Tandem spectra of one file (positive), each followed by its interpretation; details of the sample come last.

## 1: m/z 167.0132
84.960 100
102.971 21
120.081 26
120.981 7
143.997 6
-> Likely calcium adduct ion: CaC5H7N2O2+. (p = 0.86). Eluted at 0.9 min.

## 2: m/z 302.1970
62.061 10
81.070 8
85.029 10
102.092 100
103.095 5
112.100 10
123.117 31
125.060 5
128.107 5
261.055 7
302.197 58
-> Fragment formulas: 123.117 C9H15+, 102.092 C5H12NO+, 85.029 C4H5O2+, 62.061 C2H8NO+. Tentatively CC1(C)CC(OC(=O)CCC(=O)O)CC(C)(C)N1CCO (C15H27NO5, [M+H]+). (p = 0.62). Eluted at 0.9 min.
Structure candidates for C15H27NO5 [M+H]+, most likely first: CC1(C)CC(OC(=O)CCC(=O)O)CC(C)(C)N1CCO 62%; CC1(C)CC(O)CC(C)(C)N1CCOC(=O)CCC(=O)O 5%; CCON1C(C)(C)CC(OC(=O)CCC(=O)O)CC1(C)C 4%; CC(O)N1C(C)(C)CC(OC(=O)CCC(=O)O)CC1(C)C 3%; none of these 26%

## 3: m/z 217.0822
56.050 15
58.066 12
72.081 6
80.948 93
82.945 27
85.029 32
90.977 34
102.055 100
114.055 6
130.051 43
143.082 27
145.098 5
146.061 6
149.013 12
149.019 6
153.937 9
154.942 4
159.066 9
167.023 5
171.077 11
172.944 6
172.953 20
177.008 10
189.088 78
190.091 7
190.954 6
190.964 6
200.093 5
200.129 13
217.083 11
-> Neutral losses: CO to 189.088, CH2O2 to 171.077, C2H2O3 to 143.082. Main product ions: 189.088 C7H13N2O4+, 143.082 C6H11N2O2+, 130.051 C5H8NO3+, 102.055 C4H8NO2+, 85.029 C4H5O2+, 56.050 C3H6N+. Best ion formula, uncertain: C8H13N2O5+. (p = 0.54). Eluted at 0.8 min.

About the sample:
Organism or sample type: Mus musculus
Mass spectrometer: Q Exactive
Preparation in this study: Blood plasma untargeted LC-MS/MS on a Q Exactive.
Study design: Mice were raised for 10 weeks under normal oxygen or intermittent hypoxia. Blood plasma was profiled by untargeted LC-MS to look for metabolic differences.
Material: blood plasma
Time: 10 weeks
Study: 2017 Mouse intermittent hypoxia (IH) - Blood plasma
Tags: intermittent hypoxia, Blood plasma
